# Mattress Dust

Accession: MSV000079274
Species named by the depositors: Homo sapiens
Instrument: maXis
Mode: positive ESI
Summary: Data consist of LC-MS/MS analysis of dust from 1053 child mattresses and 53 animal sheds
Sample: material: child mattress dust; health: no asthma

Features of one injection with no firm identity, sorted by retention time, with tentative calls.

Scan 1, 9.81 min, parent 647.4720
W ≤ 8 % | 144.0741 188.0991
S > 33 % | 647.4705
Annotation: Ion formula probably C33H68NaO10+. A better scan would help confirm this.

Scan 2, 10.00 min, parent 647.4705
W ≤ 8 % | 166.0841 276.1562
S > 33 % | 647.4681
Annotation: Ion C33H68NaO10+, likely [M+Na]+ of C33H68O10; structure open. A better scan would help confirm this. Estimated probability 0.72.
Chance of each structure for C33H68O10 [M+Na]+: 0.17 CCCCCCCCCCCCCCCOCCOCCOCCOCCOCCOCCOCCOCCOCCO | 0.07 CCCCCCCCCCCCOCC(C)OCC(C)OCC(C)OCCOCCOCCOCCOCCOCCO | 0.06 CCCCCCCCCCCCCOCCOCCOCCOCCOCCOCCOCCOCCOCCOCC | 0.70 something else

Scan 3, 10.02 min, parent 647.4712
W ≤ 8 % | 377.2155 [C16H34NaO8+] 645.4512
S > 33 % | 647.4714 [precursor]
Annotation: Ion C33H68NaO10+, likely [M+Na]+ of C33H68O10; structure open. A better scan would help confirm this. Estimated probability 0.72.
Chance of each structure for C33H68O10 [M+Na]+: 0.17 CCCCCCCCCCCCCCCOCCOCCOCCOCCOCCOCCOCCOCCOCCO | 0.07 CCCCCCCCCCCCOCC(C)OCC(C)OCC(C)OCCOCCOCCOCCOCCOCCO | 0.06 CCCCCCCCCCCCCOCCOCCOCCOCCOCCOCCOCCOCCOCCOCC | 0.70 something else

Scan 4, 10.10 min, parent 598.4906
M 8–33 % | 134.0891 141.1620 [C10H21+] 211.2416 [C15H31+] 221.1387 343.3188 371.2267 [C16H35O9+] 372.2307
S > 33 % | 133.0854 177.1118 581.4638 [C31H65O9+ (loss of NH3)]
Annotation: Tentatively CCCCCCCCCCCCCCCOCCOCCOCCOCCOCCOCCOCCOCCO or a related isomer (C31H64O9, [M+NH4]+). Likely class: Organooxygen compounds. Estimated probability 0.51.
Chance of each structure for C31H64O9 [M+NH4]+: 0.41 CCCCCCCCCCCCCCCOCCOCCOCCOCCOCCOCCOCCOCCO | 0.59 something else

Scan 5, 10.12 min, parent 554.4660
M 8–33 % | 134.0887 141.1619 [C10H21+] 211.2422 [C15H31+] 221.1385 283.1779 299.2951 [C19H39O2+] 537.4372 [C29H61O8+ (loss of NH3)]
S > 33 % | 133.0858 177.1121 327.2029 [C14H31O8+]
Annotation: Tentatively CCCCCCCCCCCCCCCOCCOCCOCCOCCOCCOCCOCCO or a related isomer (C29H60O8, [M+NH4]+). Likely class: Organooxygen compounds. Estimated probability 0.54.
Chance of each structure for C29H60O8 [M+NH4]+: 0.54 CCCCCCCCCCCCCCCOCCOCCOCCOCCOCCOCCOCCO | 0.46 something else

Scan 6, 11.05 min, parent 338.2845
W ≤ 8 % | 106.0650 [C7H8N+] 135.0998 256.2647 266.1879 [C19H24N+ (loss of C5H12)]
M 8–33 % | 134.0962 [C9H12N+] 267.1962
S > 33 % | 338.2845 [precursor]
Annotation: [M+H]+ of C24H35N, probably CC(C)(C)CC(C)(C)c1ccc(Nc2ccc(C(C)(C)C)cc2)cc1. Likely class: Benzene and substituted derivatives. Estimated probability 0.75.
Chance of each structure for C24H35N [M+H]+: 0.75 CC(C)(C)CC(C)(C)c1ccc(Nc2ccc(C(C)(C)C)cc2)cc1 | 0.25 something else

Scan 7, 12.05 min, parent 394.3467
W ≤ 8 % | 324.2615
M 8–33 % | 134.0965 [C9H12N+] 322.2518 [C23H32N+ (loss of C5H12)] 323.2616
S > 33 % | 394.3477 [precursor]
Annotation: [M+H]+ of C28H43N, probably DODPA, CC(C)(C)CC(C)(C)c1ccc(Nc2ccc(C(C)(C)CC(C)(C)C)cc2)cc1. Likely class: Benzene and substituted derivatives. Estimated probability 0.71.
Chance of each structure for C28H43N [M+H]+: 0.71 DODPA, CC(C)(C)CC(C)(C)c1ccc(Nc2ccc(C(C)(C)CC(C)(C)C)cc2)cc1 | 0.12 CCCCCC(C)(C)c1ccc(Nc2ccc(C(C)(C)CCCCC)cc2)cc1 | 0.04 CCC(C)(C)C(C)(C)c1ccc(Nc2ccc(C(C)(C)C(C)(C)CC)cc2)cc1 | 0.13 something else

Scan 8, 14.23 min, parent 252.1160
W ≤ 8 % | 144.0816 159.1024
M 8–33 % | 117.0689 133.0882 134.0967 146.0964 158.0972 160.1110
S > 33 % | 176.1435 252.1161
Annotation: Tentative formulas, best first: C12H18N3OS+, score 0.44; C14H19ClNO+, score 0.09. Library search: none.

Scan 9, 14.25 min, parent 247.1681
W ≤ 8 % | 125.0892 149.0892 189.1136 [C10H13N4+ (loss of C2H6N2)] 206.1401
M 8–33 % | 107.0603 [C6H7N2+ (loss of C6H12N4)] 165.1141 [C8H13N4+ (loss of C4H6N2)]
S > 33 % | 124.0872 [C6H10N3+ (loss of C6H9N3)] 148.0871 [C8H10N3+ (loss of C4H9N3)]
Annotation: Ion formula probably C12H19N6+. Estimated probability 0.74.
